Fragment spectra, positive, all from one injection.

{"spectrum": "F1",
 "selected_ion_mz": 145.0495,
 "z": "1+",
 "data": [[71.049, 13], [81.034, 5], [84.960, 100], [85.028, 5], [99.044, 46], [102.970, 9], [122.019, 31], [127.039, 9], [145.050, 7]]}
Mass differences fit CH2O2 to 99.044, C2H2O3 to 71.049. Ion formula probably C6H9O4+. Some main peaks are unassigned, so the spectrum may be mixed. Elutes at 1.6 min.

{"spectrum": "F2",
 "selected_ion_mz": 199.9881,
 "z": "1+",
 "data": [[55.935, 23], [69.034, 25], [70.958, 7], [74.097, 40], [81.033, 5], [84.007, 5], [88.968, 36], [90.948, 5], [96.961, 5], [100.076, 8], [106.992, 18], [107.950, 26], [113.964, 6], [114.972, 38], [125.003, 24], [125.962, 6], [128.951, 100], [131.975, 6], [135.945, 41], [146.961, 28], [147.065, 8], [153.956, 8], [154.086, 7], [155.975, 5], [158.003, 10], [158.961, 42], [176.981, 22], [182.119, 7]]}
Probably not a sample metabolite as such: iron adduct ion, FeC4H13O3Cl+. Elutes at 1.6 min.

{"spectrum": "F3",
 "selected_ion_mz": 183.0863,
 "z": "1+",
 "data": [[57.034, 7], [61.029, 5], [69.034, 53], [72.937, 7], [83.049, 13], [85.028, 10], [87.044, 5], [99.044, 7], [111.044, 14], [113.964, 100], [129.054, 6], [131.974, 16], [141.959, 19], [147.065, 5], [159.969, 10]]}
Fragment formulas: 111.044 C6H7O2+, 99.044 C5H7O2+, 85.028 C4H5O2+, 83.049 C5H7O+, 69.034 C4H5O+, 57.034 C3H5O+. Likely formula C6H14O6 ([M+H]+, ion C6H15O6+). Some main peaks are unassigned, so the spectrum may be mixed. Elutes at 1.6 min.

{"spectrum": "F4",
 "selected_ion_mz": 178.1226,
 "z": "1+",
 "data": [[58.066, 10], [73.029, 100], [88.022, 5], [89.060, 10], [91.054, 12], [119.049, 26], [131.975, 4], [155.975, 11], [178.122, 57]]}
Mass differences fit C3H9N to 119.049. Composition C11H16NO+; not identified further. Some main peaks are unassigned, so the spectrum may be mixed. Elutes at 1.6 min.

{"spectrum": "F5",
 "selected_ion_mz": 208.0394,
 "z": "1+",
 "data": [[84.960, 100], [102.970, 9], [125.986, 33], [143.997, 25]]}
Likely inorganic or metal-containing ion. Elutes at 1.6 min.

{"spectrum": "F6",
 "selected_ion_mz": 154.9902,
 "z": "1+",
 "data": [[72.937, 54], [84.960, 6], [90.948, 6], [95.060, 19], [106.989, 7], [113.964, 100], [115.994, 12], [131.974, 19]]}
Likely inorganic or metal-containing ion. Elutes at 1.7 min.

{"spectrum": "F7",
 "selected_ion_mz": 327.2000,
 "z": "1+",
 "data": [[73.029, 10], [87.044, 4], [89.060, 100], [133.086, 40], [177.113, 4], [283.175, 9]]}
Likely heptaethylene glycol, OCCOCCOCCOCCOCCOCCOCCO (C14H30O8, [M+H]+). Class: Organooxygen compounds. Elutes at 1.7 min.
Ranked candidates for C14H30O8 [M+H]+: 0.74 heptaethylene glycol, OCCOCCOCCOCCOCCOCCOCCO; 0.26 something else

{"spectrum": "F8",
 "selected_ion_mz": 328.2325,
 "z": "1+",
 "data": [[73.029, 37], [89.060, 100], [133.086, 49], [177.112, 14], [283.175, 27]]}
Mass differences fit C2H7N to 283.175. Tentatively CCOCCOCCOCCOCCOCCOCCO (C14H30O7, [M+NH4]+). Class: Organooxygen compounds. Elutes at 1.7 min.
Ranked candidates for C14H30O7 [M+NH4]+: 0.60 CCOCCOCCOCCOCCOCCOCCO; 0.40 something else

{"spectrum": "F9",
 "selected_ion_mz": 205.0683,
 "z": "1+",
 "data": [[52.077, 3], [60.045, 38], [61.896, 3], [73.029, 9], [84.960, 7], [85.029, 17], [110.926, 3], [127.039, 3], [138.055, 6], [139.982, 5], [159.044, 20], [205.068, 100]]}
Ion formula probably C6H14NaO6+. A better scan would help confirm this. Elutes at 1.7 min.

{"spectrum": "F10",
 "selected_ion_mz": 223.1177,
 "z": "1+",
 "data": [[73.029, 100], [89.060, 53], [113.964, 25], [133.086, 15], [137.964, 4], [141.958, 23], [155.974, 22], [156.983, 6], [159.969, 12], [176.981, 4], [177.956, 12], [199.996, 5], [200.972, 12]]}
Fragment formulas: 133.086 C6H13O3+, 89.060 C4H9O2+, 73.029 C3H5O2+. Tentatively 2-[2-[2-(2-hydroxyethoxy)ethoxy]ethoxy]ethyl formate, O=COCCOCCOCCOCCO (C9H18O6, [M+H]+). Class: Carboxylic acids and derivatives. Elutes at 1.7 min.
Ranked candidates for C9H18O6 [M+H]+: 0.51 2-[2-[2-(2-hydroxyethoxy)ethoxy]ethoxy]ethyl formate, O=COCCOCCOCCOCCO; 0.49 something else

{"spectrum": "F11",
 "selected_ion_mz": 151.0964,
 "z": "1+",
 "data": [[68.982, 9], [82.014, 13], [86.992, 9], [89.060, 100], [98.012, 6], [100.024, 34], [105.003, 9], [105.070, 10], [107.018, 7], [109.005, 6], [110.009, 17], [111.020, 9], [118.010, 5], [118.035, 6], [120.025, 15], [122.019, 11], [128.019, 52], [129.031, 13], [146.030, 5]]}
Likely formula C6H14O4 ([M+H]+, ion C6H15O4+). Some main peaks are unassigned, so the spectrum may be mixed. Elutes at 1.7 min.

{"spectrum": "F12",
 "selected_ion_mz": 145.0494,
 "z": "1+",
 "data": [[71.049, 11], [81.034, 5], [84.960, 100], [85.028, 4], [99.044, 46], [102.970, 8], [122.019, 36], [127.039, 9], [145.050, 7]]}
Mass differences fit CH2O2 to 99.044, C2H2O3 to 71.049. Ion formula probably C6H9O4+. Some main peaks are unassigned, so the spectrum may be mixed. Elutes at 1.8 min.

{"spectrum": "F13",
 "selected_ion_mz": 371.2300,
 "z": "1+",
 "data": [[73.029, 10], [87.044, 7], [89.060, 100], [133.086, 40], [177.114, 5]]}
Main product ions: 133.086 C6H13O3+, 89.060 C4H9O2+, 87.044 C4H7O2+, 73.029 C3H5O2+. Likely Octaethylene glycol, OCCOCCOCCOCCOCCOCCOCCOCCO (C16H34O9, [M+H]+). Class: Organooxygen compounds. Elutes at 1.8 min.
Ranked candidates for C16H34O9 [M+H]+: 0.73 Octaethylene glycol, OCCOCCOCCOCCOCCOCCOCCOCCO; 0.27 something else

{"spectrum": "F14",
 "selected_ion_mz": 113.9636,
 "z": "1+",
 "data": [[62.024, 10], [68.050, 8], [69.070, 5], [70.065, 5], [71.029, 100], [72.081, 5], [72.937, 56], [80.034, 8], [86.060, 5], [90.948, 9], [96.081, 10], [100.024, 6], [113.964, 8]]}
Probably not a sample metabolite as such: iron adduct ion, FeC2H4NO+. A better scan would help confirm this. Elutes at 1.8 min.

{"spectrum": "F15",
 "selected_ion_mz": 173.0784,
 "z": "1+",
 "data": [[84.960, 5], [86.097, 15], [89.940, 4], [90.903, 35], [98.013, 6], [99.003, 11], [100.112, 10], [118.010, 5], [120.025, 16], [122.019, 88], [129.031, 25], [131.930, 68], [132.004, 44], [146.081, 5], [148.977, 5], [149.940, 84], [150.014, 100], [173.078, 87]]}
No formula scored well. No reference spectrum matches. Elutes at 1.8 min.

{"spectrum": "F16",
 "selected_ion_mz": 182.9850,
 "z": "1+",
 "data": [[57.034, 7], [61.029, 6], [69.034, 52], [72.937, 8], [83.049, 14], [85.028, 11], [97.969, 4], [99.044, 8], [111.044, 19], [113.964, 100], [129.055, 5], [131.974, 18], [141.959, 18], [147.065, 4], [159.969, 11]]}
Probably not a sample metabolite as such: iron adduct ion, FeC5H7N2O2+. A better scan would help confirm this. Elutes at 1.9 min.

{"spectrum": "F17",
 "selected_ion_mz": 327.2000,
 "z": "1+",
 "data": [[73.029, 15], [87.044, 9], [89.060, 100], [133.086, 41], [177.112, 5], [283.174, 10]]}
Fragment formulas: 133.086 C6H13O3+, 89.060 C4H9O2+, 73.029 C3H5O2+. Likely heptaethylene glycol, OCCOCCOCCOCCOCCOCCOCCO (C14H30O8, [M+H]+). Class: Organooxygen compounds. Elutes at 1.9 min.
Ranked candidates for C14H30O8 [M+H]+: 0.74 heptaethylene glycol, OCCOCCOCCOCCOCCOCCOCCO; 0.26 something else

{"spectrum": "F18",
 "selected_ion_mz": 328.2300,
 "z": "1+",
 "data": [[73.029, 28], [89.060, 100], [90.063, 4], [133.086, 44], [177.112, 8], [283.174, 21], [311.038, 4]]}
Mass differences fit C2H7N to 283.174. Tentatively CCOCCOCCOCCOCCOCCOCCO (C14H30O7, [M+NH4]+). Class: Organooxygen compounds. Elutes at 1.9 min.
Ranked candidates for C14H30O7 [M+NH4]+: 0.60 CCOCCOCCOCCOCCOCCOCCO; 0.40 something else

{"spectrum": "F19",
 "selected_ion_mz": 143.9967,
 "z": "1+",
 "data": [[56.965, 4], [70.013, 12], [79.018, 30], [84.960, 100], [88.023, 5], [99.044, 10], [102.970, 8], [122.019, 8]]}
Likely inorganic or metal-containing ion. A better scan would help confirm this. Elutes at 1.9 min.

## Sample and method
Source given for the study: environmental samples
Mass spectrometer: Q Exactive
Preparation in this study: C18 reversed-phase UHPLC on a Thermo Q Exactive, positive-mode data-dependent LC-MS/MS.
Study design: Untargeted LC-MS/MS metabolomics of environmental samples from the Earth Microbiome Project 500 (EMP500) sample set. The runs are samples spread over plates, plus blanks, washes and standard mixes.
Method: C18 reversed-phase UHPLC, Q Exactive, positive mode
Project: EMP 500 Metabolomics
Accession: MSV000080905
